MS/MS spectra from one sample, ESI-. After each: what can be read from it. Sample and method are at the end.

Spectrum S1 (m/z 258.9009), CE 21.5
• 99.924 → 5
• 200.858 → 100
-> Reads as inorganic or metal-containing ion. This scan alone may not settle the call. Eluted at 627 s.

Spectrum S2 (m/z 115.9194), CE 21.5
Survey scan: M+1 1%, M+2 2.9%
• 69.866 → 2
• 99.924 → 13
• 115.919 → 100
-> Reads as inorganic or metal-containing ion. This scan alone may not settle the call. Eluted at 627 s.

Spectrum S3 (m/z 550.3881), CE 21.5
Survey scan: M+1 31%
• 196.038 → 7 C5H11NO5P-
• 353.343 → 76 C23H45O2- (loss of C5H12NO5P)
• 550.388 → 100 C28H57NO7P- (precursor)
-> Tentatively the lipid LPE 23:0 (C28H58NO7P, [M-H]-). Eluted at 628 s.

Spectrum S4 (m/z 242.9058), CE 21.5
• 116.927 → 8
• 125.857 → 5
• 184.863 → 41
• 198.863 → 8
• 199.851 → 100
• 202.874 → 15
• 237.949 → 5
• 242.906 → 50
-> Reads as inorganic or metal-containing ion. Eluted at 628 s.

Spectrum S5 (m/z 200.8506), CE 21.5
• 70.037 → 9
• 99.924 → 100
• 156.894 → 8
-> Reads as inorganic or metal-containing ion. This scan alone may not settle the call. The spectrum may be mixed. Eluted at 626 s.

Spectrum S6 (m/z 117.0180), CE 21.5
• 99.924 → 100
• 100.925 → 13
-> Reads as inorganic or metal-containing ion. This scan alone may not settle the call. The spectrum may be mixed. Eluted at 626 s.

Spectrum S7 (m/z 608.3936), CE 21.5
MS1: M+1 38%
• 57.930 → 6
• 69.980 → 33
• 78.958 → 6
• 152.995 → 37
• 521.361 → 100 C27H54O7P- (loss of C3H5NO2)
• 608.394 → 36 C30H59NO9P- (precursor)
-> Probably PS O-24:0, C30H60NO9P, as [M-H]-. Eluted at 627 s.

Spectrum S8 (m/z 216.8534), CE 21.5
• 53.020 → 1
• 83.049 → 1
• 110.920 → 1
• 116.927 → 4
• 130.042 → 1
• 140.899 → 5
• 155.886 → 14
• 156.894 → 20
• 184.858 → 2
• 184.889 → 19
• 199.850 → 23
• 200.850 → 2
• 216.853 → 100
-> Reads as inorganic or metal-containing ion. Eluted at 629 s.

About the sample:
Organism or sample type: Solanum lycopersicum
Instrument: Thermo Q Exactive Plus Orbitrap
Preparation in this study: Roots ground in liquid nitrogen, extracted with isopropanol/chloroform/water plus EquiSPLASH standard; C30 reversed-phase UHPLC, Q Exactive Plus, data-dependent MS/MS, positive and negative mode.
Material: roots
Extract: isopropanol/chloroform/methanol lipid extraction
Strain: Moneymaker
Method: C30 reversed phase, negative mode
Treatment: control (no waterlogging)
Data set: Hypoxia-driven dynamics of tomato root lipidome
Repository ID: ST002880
